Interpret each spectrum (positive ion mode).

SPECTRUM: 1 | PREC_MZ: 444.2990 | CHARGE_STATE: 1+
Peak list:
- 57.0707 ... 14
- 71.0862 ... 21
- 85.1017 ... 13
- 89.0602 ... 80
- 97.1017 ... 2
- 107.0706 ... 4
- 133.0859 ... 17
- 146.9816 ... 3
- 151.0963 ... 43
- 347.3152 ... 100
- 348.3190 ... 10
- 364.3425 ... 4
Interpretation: Ion formula C20H46NO7S+; adduct and structure open. (p = 0.96). It comes off at 3.5 min.
Fragment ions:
  57.0707: C4H9+
  71.0862: C5H11+
  85.1017: C6H13+
  89.0602: C4H9O2+
  133.0859: C6H13O3+
  151.0963: C6H15O4+

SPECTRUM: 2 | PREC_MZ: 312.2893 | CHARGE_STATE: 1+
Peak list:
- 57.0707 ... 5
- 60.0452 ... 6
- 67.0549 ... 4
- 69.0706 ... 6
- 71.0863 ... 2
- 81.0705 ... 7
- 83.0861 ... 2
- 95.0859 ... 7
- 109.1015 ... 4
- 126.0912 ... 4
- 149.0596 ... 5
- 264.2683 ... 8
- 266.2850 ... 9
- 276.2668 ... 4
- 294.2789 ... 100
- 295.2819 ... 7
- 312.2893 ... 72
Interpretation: Ion formula C19H38NO2+; adduct and structure open. It comes off at 3.1 min.

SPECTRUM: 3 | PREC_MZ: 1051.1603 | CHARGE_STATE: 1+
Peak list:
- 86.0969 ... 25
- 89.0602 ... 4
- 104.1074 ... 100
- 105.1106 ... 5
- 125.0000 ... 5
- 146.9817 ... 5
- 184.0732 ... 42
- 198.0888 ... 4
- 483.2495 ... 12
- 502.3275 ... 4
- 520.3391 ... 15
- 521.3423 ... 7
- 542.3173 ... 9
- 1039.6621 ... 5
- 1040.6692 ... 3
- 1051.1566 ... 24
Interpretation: Low-mass fragments fit 104.1074 C5H14NO+, 86.0969 C5H12N+. It comes off at 3.3 min.

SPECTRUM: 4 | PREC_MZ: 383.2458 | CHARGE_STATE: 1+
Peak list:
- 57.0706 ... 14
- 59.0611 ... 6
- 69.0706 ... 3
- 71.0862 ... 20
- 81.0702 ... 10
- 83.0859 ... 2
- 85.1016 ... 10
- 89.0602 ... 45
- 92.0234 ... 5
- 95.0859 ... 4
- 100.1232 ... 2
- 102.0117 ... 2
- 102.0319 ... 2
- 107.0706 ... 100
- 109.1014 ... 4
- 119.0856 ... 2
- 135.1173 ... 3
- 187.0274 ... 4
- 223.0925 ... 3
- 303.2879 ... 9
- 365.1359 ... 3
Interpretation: [M+H]+ of C18H38O6S; a weak lead is 2-(2-tetradecoxyethoxy)ethyl hydrogen sulfate, CCCCCCCCCCCCCCOCCOCCOS(=O)(=O)O or something close to it. Likely class: Organic sulfuric acids and derivatives. (p = 0.63). It comes off at 3.4 min.
Fragment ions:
  57.0706: C4H9+
  71.0862: C5H11+
  81.0702: C6H9+
  85.1016: C6H13+
  89.0602: C4H9O2+
  95.0859: C7H11+
  107.0706: C4H11O3+
  109.1014: C8H13+
  187.0274: C4H11O6S+ (C14H28 lost)
Candidates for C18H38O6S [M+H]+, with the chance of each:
  2-(2-tetradecoxyethoxy)ethyl hydrogen sulfate, CCCCCCCCCCCCCCOCCOCCOS(=O)(=O)O 0.63
  other 0.37

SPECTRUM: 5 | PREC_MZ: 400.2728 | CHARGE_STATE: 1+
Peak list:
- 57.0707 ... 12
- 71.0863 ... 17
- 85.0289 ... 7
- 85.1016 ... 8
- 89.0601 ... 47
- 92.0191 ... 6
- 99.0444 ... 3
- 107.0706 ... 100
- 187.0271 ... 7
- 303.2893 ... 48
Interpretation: [M+NH4]+ of C18H38O6S; a weak lead is 2-(2-tetradecoxyethoxy)ethyl hydrogen sulfate, CCCCCCCCCCCCCCOCCOCCOS(=O)(=O)O or something close to it. (p = 0.59). It comes off at 3.4 min.
Fragment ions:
  57.0707: C4H9+
  71.0863: C5H11+
  85.0289: C4H5O2+
  85.1016: C6H13+
  89.0601: C4H9O2+
  107.0706: C4H11O3+
  187.0271: C4H11O6S+
  303.2893: C18H39O3+ (H3NO3S lost)
Candidates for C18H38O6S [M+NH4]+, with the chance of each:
  2-(2-tetradecoxyethoxy)ethyl hydrogen sulfate, CCCCCCCCCCCCCCOCCOCCOS(=O)(=O)O 0.59
  other 0.41

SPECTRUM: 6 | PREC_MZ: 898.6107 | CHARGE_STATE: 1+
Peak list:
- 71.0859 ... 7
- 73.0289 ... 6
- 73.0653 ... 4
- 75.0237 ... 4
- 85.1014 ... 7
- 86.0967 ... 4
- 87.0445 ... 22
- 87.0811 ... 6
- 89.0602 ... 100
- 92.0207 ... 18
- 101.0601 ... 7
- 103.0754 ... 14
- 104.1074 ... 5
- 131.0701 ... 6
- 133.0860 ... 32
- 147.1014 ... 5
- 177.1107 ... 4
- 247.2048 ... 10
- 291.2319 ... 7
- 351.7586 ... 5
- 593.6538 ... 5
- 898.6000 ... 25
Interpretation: [M+NH4]+ of C45H84O16; a weak lead is CCCCCCCCCc1ccc(OCCOCCOCCOCCOCCOCCOCCOCCOCCOCCOCCOCCOCCOCCOCCO)cc1 or something close to it. Likely class: Phenol ethers. (p = 0.52). It comes off at 3.0 min.
Fragment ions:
  71.0859: C5H11+
  73.0289: C3H5O2+
  73.0653: C4H9O+
  85.1014: C6H13+
  87.0445: C4H7O2+
  87.0811: C5H11O+
  89.0602: C4H9O2+
  101.0601: C5H9O2+
  103.0754: C5H11O2+
  131.0701: C6H11O3+
  133.0860: C6H13O3+
  147.1014: C7H15O3+
  291.2319: C19H31O2+
Candidates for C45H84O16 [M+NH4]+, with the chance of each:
  CCCCCCCCCc1ccc(OCCOCCOCCOCCOCCOCCOCCOCCOCCOCCOCCOCCOCCOCCOCCO)cc1 0.38
  CCCCCCCCCc1ccccc1OCCOCCOCCOCCOCCOCCOCCOCCOCCOCCOCCOCCOCCOCCOCCO 0.06
  CCC(C)CCC(CC)c1ccc(OCCOCCOCCOCCOCCOCCOCCOCCOCCOCCOCCOCCOCCOCCOCCO)cc1 0.04
  CCCCCCC(C)(C)c1ccc(OCCOCCOCCOCCOCCOCCOCCOCCOCCOCCOCCOCCOCCOCCOCCO)cc1 0.04
  CCCCCC(C)(CC)c1ccc(OCCOCCOCCOCCOCCOCCOCCOCCOCCOCCOCCOCCOCCOCCOCCO)cc1 0.03
  other 0.45

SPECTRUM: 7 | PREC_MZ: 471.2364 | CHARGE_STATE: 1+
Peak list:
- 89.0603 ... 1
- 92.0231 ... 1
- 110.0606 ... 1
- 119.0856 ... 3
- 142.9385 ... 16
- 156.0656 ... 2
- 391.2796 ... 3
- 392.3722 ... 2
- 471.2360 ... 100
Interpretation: Low-mass fragments fit 156.0656 C7H10NO3+, 119.0856 C9H11+. It comes off at 3.5 min.

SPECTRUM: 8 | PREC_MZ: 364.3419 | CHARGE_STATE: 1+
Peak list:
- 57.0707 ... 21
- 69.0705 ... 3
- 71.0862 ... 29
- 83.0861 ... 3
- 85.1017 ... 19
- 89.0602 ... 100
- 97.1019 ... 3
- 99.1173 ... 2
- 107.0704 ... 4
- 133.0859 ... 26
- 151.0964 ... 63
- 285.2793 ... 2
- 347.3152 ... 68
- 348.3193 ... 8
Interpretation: [M+NH4]+ of C20H42O4; a weak lead is 2-[2-(2-tetradecoxyethoxy)ethoxy]ethanol, CCCCCCCCCCCCCCOCCOCCOCCO or something close to it. (p = 0.53). It comes off at 3.5 min.
Fragment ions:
  57.0707: C4H9+
  71.0862: C5H11+
  85.1017: C6H13+
  107.0704: C4H11O3+
  151.0964: C6H15O4+
Candidates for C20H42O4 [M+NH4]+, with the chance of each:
  2-[2-(2-tetradecoxyethoxy)ethoxy]ethanol, CCCCCCCCCCCCCCOCCOCCOCCO 0.36
  other 0.64

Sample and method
Sample origin: Homo sapiens
Mass spectrometer: Q-Exactive MS
Study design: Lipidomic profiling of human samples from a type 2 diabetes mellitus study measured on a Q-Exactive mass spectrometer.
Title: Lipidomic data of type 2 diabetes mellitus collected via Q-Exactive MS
Tags: metabolomics
Accession: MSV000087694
